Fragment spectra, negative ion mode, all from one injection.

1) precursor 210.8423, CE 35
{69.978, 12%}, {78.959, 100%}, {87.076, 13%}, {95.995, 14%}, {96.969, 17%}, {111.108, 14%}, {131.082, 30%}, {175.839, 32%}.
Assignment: Likely inorganic or metal-containing ion. A better scan would help confirm this. Retention 0.7 min.

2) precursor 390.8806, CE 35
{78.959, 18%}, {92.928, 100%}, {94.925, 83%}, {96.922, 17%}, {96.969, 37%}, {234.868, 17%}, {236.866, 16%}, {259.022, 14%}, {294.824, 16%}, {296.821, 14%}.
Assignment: Likely inorganic or metal-containing ion. The spectrum may be mixed. Retention 0.7 min.

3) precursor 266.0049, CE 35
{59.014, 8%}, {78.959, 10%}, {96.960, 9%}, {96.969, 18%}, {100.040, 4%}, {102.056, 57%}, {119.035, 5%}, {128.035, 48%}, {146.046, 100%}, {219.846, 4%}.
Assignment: Best ion formula, uncertain: C5H10NNaO8P-. Class: Carboxylic acids and derivatives. Another ion of the same compound would help confirm this. Retention 0.7 min.
Peak formulas, by exact mass: 59.014 C2H3O2-; 78.959 O3P-; 96.969 H2O4P-; 100.040 C4H6NO2-; 102.056 C4H8NO2-; 119.035 C4H7O4-; 128.035 C5H6NO3-; 146.046 C5H8NO4-

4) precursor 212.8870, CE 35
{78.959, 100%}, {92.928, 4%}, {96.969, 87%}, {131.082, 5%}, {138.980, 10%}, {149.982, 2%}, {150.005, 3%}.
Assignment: Likely inorganic or metal-containing ion. The spectrum may be mixed. Retention 0.7 min.

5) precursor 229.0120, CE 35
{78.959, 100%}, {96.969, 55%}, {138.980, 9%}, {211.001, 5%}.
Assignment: Tentatively Ribose-5-phosphate, O=CC(O)C(O)C(O)COP(=O)(O)O (C5H11O8P, [M-H]-). Retention 0.7 min.
Peak formulas, by exact mass: 78.959 O3P-; 96.969 H2O4P-; 138.980 C2H4O5P- loss of C3H6O3; 211.001 C5H8O7P- loss of H2O
Chance of each structure for C5H11O8P [M-H]-: Ribose-5-phosphate, O=CC(O)C(O)C(O)COP(=O)(O)O: 0.59; Ribose 5-phosphate, O=P(O)(O)OCC1OC(O)C(O)C1O: 0.08; not listed: 0.33

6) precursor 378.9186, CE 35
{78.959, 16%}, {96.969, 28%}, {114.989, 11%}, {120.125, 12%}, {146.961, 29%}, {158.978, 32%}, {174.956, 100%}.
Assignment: Likely inorganic or metal-containing ion. A better scan would help confirm this. Retention 0.6 min.

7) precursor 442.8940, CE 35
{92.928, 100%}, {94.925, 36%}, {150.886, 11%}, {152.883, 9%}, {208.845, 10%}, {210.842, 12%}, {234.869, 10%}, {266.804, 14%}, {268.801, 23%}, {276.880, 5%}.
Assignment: Likely inorganic or metal-containing ion. Retention 0.7 min.

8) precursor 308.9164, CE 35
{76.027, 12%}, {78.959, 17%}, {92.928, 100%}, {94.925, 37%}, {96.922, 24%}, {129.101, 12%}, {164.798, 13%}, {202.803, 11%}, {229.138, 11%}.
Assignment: Likely inorganic or metal-containing ion. A better scan would help confirm this. The spectrum may be mixed. Retention 0.7 min.

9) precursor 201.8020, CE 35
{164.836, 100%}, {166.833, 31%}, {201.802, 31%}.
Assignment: Likely inorganic or metal-containing ion. Retention 0.8 min.

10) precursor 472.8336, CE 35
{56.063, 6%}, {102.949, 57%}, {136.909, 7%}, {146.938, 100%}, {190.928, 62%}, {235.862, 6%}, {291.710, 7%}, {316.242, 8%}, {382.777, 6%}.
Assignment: Likely inorganic or metal-containing ion. A better scan would help confirm this. Retention 0.2 min.

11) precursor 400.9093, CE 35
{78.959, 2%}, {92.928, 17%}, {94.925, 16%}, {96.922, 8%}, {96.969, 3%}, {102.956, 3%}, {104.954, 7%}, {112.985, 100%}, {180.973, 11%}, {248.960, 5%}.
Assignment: Likely inorganic or metal-containing ion. Retention 0.6 min.

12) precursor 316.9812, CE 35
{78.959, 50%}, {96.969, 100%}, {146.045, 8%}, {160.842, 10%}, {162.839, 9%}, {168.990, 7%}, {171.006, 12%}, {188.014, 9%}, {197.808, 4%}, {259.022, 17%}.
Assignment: Likely inorganic or metal-containing ion. Retention 0.7 min.

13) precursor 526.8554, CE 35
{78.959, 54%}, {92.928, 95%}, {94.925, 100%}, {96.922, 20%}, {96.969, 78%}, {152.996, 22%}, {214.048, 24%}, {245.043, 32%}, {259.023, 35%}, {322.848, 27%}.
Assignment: Likely inorganic or metal-containing ion. Retention 0.7 min.

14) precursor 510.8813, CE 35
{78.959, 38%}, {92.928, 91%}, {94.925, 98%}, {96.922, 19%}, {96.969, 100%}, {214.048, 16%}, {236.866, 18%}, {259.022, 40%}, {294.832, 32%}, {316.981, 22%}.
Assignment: Likely inorganic or metal-containing ion. Retention 0.7 min.

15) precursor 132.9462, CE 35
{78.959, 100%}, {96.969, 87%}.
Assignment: Likely inorganic or metal-containing ion. A better scan would help confirm this. Retention 0.7 min.

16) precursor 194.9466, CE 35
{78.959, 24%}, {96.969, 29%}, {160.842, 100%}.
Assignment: Likely inorganic or metal-containing ion. Retention 0.7 min.

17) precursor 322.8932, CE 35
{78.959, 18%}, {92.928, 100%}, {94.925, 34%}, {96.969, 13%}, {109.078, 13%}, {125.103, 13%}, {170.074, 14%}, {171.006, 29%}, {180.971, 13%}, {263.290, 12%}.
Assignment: Likely inorganic or metal-containing ion. Retention 0.7 min.

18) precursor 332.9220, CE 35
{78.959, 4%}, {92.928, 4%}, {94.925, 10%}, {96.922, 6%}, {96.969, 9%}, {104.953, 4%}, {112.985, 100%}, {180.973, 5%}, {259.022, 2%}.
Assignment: Likely inorganic or metal-containing ion. Retention 0.6 min.

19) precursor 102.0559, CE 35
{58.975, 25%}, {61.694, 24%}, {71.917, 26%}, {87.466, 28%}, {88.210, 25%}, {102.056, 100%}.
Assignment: Composition C4H8NO2-; not identified further. May be an in-source fragment. Much of the strong signal is not assigned to this ion. Retention 0.7 min.

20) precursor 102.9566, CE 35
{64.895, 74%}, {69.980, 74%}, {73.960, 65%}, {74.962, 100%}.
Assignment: Likely inorganic or metal-containing ion. Retention 0.7 min.

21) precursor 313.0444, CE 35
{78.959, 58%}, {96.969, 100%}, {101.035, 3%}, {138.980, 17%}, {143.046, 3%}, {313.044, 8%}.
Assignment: Tentatively Phosphoribosyl-N-formylglycineamide, O=CNCC(=O)NC1OC(COP(=O)(O)O)C(O)C1O (C8H15N2O9P, [M-H]-). Retention 0.8 min.
Peak formulas, by exact mass: 78.959 O3P-; 96.969 H2O4P-; 138.980 C2H4O5P-; 313.044 precursor
Chance of each structure for C8H15N2O9P [M-H]-: Phosphoribosyl-N-formylglycineamide, O=CNCC(=O)NC1OC(COP(=O)(O)O)C(O)C1O: 0.67; O=CNCC(=O)NC1OCC(O)C(O)C1OP(=O)(O)O: 0.03; not listed: 0.30

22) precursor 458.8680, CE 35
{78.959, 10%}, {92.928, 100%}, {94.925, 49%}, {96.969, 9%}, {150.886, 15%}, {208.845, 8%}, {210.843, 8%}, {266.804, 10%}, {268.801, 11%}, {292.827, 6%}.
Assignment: Likely inorganic or metal-containing ion. Retention 0.7 min.

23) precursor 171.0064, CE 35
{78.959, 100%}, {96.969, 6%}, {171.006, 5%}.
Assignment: Tentatively Glycerol 3-phosphate, O=P(O)(O)OCC(O)CO (C3H9O6P, [M-H]-). Retention 0.7 min.
Peak formulas, by exact mass: 78.959 O3P- loss of C3H8O3; 96.969 H2O4P- loss of C3H6O2; 171.006 precursor
Chance of each structure for C3H9O6P [M-H]-: Glycerol 3-phosphate, O=P(O)(O)OCC(O)CO: 0.53; Glycerol 2-phosphate, O=P(O)(O)OC(CO)CO: 0.23; not listed: 0.24

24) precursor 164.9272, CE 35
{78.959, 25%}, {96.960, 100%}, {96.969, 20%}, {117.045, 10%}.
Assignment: Likely inorganic or metal-containing ion. Retention 0.6 min.

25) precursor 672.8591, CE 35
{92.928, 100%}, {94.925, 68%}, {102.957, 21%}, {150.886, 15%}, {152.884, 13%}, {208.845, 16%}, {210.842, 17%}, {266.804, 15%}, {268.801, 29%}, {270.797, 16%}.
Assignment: Likely inorganic or metal-containing ion. Retention 0.6 min.

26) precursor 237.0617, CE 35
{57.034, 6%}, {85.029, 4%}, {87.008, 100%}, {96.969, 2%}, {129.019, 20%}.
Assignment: Tentatively O=C(O)C(=O)CC(O)C(O)C(O)C(O)CO (C8H14O8, [M-H]-). Retention 0.8 min.
Peak formulas, by exact mass: 57.034 C3H5O-; 87.008 C3H3O3-; 129.019 C5H5O4-
Chance of each structure for C8H14O8 [M-H]-: O=C(O)C(=O)CC(O)C(O)C(O)C(O)CO: 0.52; 3-Deoxy-manno-oct-2-ulosonic acid, O=C(O)C1(O)CC(O)C(O)C(C(O)CO)O1: 0.26; not listed: 0.22

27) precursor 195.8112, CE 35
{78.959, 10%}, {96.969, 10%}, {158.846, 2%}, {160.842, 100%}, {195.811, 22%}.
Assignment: Likely inorganic or metal-containing ion. Retention 0.7 min.

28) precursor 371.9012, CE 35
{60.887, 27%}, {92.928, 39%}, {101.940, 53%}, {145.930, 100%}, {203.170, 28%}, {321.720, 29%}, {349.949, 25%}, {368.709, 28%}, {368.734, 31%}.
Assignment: Likely inorganic or metal-containing ion. Retention 0.6 min.

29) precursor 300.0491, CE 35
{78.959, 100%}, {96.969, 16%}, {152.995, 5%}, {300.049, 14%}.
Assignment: Tentatively N-Acetyl-D-Glucosamine 6-Phosphate, CC(=O)NC1C(O)OC(COP(=O)(O)O)C(O)C1O (C8H16NO9P, [M-H]-). Class: Organooxygen compounds. Retention 0.7 min.
Peak formulas, by exact mass: 78.959 O3P-; 96.969 H2O4P-; 152.995 C3H6O5P-; 300.049 precursor
Chance of each structure for C8H16NO9P [M-H]-: N-Acetyl-D-Glucosamine 6-Phosphate, CC(=O)NC1C(O)OC(COP(=O)(O)O)C(O)C1O: 0.60; CC(=O)NC(C=O)C(O)C(O)C(O)COP(=O)(O)O: 0.07; not listed: 0.33

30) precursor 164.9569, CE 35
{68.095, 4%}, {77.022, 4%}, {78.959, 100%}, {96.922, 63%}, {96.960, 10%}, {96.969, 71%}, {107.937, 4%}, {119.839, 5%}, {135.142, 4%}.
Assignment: Likely inorganic or metal-containing ion. Retention 0.7 min.

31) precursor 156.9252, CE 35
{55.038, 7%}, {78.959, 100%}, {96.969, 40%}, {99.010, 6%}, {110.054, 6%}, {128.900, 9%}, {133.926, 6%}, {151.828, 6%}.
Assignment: Likely inorganic or metal-containing ion. Retention 0.7 min.

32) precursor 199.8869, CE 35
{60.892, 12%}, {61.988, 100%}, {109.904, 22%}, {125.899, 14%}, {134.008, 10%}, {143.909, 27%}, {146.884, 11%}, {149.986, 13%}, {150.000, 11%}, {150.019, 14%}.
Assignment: Likely inorganic or metal-containing ion. Retention 0.1 min.

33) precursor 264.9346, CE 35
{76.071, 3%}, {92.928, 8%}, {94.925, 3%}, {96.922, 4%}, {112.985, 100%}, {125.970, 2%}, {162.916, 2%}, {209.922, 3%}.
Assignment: Likely inorganic or metal-containing ion. Retention 0.6 min.

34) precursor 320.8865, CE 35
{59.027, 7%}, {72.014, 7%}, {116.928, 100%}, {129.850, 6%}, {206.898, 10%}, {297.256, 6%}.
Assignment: Likely inorganic or metal-containing ion. Retention 0.6 min.

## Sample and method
Source: Vibrio cholerae
Mass spectrometer: Thermo Fusion Orbitrap
Method: rp neg
Material: bacterial cells
Strain: N16961 background
Title: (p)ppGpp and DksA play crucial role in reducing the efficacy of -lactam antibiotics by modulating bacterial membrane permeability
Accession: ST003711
